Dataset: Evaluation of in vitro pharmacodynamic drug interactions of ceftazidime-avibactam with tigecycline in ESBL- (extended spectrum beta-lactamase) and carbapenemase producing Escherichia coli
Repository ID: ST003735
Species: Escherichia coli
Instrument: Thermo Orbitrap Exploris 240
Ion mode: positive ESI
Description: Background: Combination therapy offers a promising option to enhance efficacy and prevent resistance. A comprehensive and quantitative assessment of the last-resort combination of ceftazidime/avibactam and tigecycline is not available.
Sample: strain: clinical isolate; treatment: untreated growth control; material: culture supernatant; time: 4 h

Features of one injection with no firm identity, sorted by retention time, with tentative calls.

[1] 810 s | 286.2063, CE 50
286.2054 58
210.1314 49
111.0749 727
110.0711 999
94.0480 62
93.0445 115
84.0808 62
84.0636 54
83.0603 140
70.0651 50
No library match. No formula scored well. Small ions: 110.0711 C5H8N3+, 84.0808 C5H10N+, 83.0603 C4H7N2+, 70.0651 C4H8N+. The spectrum may be mixed.

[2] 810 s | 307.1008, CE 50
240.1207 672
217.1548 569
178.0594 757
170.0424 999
Likely formula C11H16N4O5 ([M+Na]+, ion C11H16N4NaO5+). Likely class: Carboxylic acids and derivatives. A better scan would help confirm this.
Candidates for C11H16N4O5 [M+Na]+, with the chance of each: gamma-Glu-His, NC(CCC(=O)NC(Cc1cnc[nH]1)C(=O)O)C(=O)O: 0.09; Histidylglutamic acid, NC(Cc1c[nH]cn1)C(=O)NC(CCC(=O)O)C(=O)O: 0.05; none of these: 0.86
Assigned peaks: 240.1207 C10H16N4O3+•; 178.0594 C6H9N3NaO2+; 170.0424 C5H9NNaO4+

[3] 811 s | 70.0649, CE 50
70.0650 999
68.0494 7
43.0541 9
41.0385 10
The ion is C4H8N+.
Assigned peaks: 70.0650 C4H8N+ (precursor); 43.0541 C3H7+ loss of HCN; 41.0385 C3H5+ loss of CH3N

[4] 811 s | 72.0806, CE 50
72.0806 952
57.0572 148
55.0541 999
The ion is C4H10N+.
Assigned peaks: 72.0806 C4H10N+ (precursor); 55.0541 C4H7+ loss of NH3

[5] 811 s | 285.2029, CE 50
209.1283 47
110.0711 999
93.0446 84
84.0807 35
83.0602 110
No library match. Tentative formulas, best first: C12H25N6O2+, score 0.59. If right, neutral C12H24N6O2, [M+H]+. If C12H25N6O2+: peaks explained: 110.0711 C5H8N3+, 93.0446 C5H5N2+, 83.0602 C4H7N2+. The spectrum may be mixed.

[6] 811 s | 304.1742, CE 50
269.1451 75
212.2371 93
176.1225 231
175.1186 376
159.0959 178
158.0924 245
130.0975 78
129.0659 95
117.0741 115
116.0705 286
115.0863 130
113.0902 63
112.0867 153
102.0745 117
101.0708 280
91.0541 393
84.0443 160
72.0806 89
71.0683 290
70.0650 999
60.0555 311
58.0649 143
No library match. No formula scored well. Small ions: 158.0924 C6H12N3O2+, 130.0975 C5H12N3O+, 129.0659 C5H9N2O2+, 116.0705 C5H10NO2+, 115.0863 C5H11N2O+, 112.0867 C5H10N3+, 101.0708 C4H9N2O+, 91.0541 C7H7+, 84.0443 C4H6NO+, 72.0806 C4H10N+, 70.0650 C4H8N+, 58.0649 C3H8N+. The spectrum may be mixed.

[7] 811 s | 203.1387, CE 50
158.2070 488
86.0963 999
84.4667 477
Likely formula C9H18N2O3 ([M+H]+, ion C9H19N2O3+). A better scan would help confirm this.
Candidates for C9H18N2O3 [M+H]+, with the chance of each: Ala-Ile, CCC(C)C(NC(=O)C(C)N)C(=O)O: 0.22; Ala-Leu, CC(C)CC(NC(=O)C(C)N)C(=O)O: 0.04; none of these: 0.74
Assigned peaks: 86.0963 C5H12N+

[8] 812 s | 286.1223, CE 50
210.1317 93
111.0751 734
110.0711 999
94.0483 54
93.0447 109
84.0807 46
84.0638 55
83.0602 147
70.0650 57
Likely formula C11H16N4O5 ([M+H]+, ion C11H17N4O5+). Likely class: Carboxylic acids and derivatives. What was isolated is the M+1 isotope of that ion.

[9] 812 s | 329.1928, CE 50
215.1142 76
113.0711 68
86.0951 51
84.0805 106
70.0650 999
Tentatively Pro-Arg-Gly, NC(N)=NCCCC(NC(=O)C1CCCN1)C(=O)NCC(=O)O or a related isomer (C13H24N6O4, [M+H]+).
Candidates for C13H24N6O4 [M+H]+, with the chance of each: Pro-Arg-Gly, NC(N)=NCCCC(NC(=O)C1CCCN1)C(=O)NCC(=O)O: 0.68; none of these: 0.32
Assigned peaks: 215.1142 C8H15N4O3+; 113.0711 C5H9N2O+; 84.0805 C5H10N+; 70.0650 C4H8N+

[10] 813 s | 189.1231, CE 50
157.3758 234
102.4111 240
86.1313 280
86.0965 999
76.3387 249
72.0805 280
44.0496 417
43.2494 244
The ion is C8H17N2O3+.
Assigned peaks: 86.0965 C5H12N+; 72.0805 C4H10N+; 44.0496 C2H6N+

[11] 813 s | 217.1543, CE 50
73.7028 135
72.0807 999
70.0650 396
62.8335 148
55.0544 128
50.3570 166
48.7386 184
Likely formula C10H20N2O3 ([M+H]+, ion C10H21N2O3+).
Candidates for C10H20N2O3 [M+H]+, with the chance of each: Valylvaline, CC(C)C(N)C(=O)NC(C(=O)O)C(C)C: 0.15; none of these: 0.85
Assigned peaks: 72.0807 C4H10N+; 70.0650 C4H8N+; 55.0544 C4H7+

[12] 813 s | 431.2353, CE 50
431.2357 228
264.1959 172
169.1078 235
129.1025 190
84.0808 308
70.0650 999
Best ion formula, uncertain: C16H31N8O6+. The call may need more than this one scan.
Assigned peaks: 431.2357 C16H31N8O6+ (precursor); 169.1078 C7H13N4O+; 129.1025 C6H13N2O+; 84.0808 C5H10N+; 70.0650 C4H8N+

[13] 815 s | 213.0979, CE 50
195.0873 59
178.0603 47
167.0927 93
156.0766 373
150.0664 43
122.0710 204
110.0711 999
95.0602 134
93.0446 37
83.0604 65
[M+H]+ of C8H12N4O3; probably Gly-his, NCC(=O)NC(Cc1cnc[nH]1)C(=O)O or a near isomer. Likely class: Carboxylic acids and derivatives.
Candidates for C8H12N4O3 [M+H]+, with the chance of each: Gly-his, NCC(=O)NC(Cc1cnc[nH]1)C(=O)O: 0.76; none of these: 0.24
Assigned peaks: 195.0873 C8H11N4O2+ loss of H2O; 178.0603 C8H8N3O2+ loss of H2O + NH3; 167.0927 C7H11N4O+ loss of CH2O2; 156.0766 C6H10N3O2+ loss of C2H3NO; 150.0664 C7H8N3O+ loss of CH5NO2; 122.0710 C6H8N3+ loss of C2H5NO3; 110.0711 C5H8N3+; 95.0602 C5H7N2+; 83.0604 C4H7N2+

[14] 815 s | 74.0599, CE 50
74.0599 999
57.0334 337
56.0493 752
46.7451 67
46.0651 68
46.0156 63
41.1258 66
Likely formula C3H7NO ([M+H]+, ion C3H8NO+).
Candidates for C3H7NO [M+H]+, with the chance of each: Aminoacetone, CC(=O)CN: 0.39; Propanamide, CCC(N)=O: 0.09; 2-aminoprop-2-en-1-ol, C=C(N)CO: 0.03; none of these: 0.49
Assigned peaks: 74.0599 C3H8NO+ (precursor); 57.0334 C3H5O+ loss of NH3; 56.0493 C3H6N+ loss of H2O; 46.0651 C2H8N+ loss of CO

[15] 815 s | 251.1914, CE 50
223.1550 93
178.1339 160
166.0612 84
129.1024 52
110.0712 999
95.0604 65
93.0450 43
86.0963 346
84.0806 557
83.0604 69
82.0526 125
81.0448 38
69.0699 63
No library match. No formula scored well. Small ions: 86.0963 C5H12N+. The spectrum may be mixed.
